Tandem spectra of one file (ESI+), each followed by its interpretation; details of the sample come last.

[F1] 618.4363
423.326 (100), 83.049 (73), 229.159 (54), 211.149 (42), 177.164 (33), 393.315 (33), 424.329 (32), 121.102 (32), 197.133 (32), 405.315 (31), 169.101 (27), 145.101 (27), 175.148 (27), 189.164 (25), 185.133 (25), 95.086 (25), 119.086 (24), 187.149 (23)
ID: Best ion formula, uncertain: C36H60NO7+. Eluted at 5.9 min.
Fragment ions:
  83.049 C5H7O+
  95.086 C7H11+
  119.086 C9H11+
  121.102 C9H13+
  145.101 C11H13+
  169.101 C13H13+
  175.148 C13H19+
  177.164 C13H21+
  185.133 C14H17+
  187.149 C14H19+
  189.164 C14H21+
  197.133 C15H17+
  211.149 C16H19+
  229.159 C16H21O+
  393.315 C28H41O+
  423.326 C29H43O2+

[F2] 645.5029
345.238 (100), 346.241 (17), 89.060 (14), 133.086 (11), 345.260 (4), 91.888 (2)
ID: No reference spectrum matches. Formula: undetermined. Small ions: 133.086 C6H13O3+, 89.060 C4H9O2+. Eluted at 6.0 min.

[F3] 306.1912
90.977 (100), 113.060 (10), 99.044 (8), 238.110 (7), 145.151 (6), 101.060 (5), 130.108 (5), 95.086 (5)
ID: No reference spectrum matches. Formula: undetermined. Small ions: 113.060 C6H9O2+, 101.060 C5H9O2+, 99.044 C5H7O2+, 95.086 C7H11+. Eluted at 6.7 min.

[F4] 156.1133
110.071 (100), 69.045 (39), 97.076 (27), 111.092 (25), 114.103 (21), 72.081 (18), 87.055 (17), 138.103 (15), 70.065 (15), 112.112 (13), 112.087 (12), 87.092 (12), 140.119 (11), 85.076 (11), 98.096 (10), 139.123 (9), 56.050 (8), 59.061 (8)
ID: Ion C7H14N3O+, likely [M+H]+ of C7H13N3O; structure open. Eluted at 7.6 min.
Fragment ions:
  56.050 C3H6N+
  59.061 C2H7N2+ loss of C5H7NO
  69.045 C3H5N2+ loss of C4H9NO
  70.065 C4H8N+ loss of C3H6N2O
  72.081 C4H10N+ loss of C3H4N2O
  85.076 C4H9N2+ loss of C3H5NO
  87.055 C3H7N2O+ loss of C4H7N
  87.092 C4H11N2+ loss of C3H3NO
  97.076 C5H9N2+ loss of C2H5NO
  98.096 C6H12N+ loss of CH2N2O
  110.071 C5H8N3+ loss of C2H6O
  111.092 C6H11N2+ loss of CH3NO
  112.087 C5H10N3+ loss of C2H4O
  114.103 C5H12N3+ loss of C2H2O
  138.103 C7H12N3+ loss of H2O

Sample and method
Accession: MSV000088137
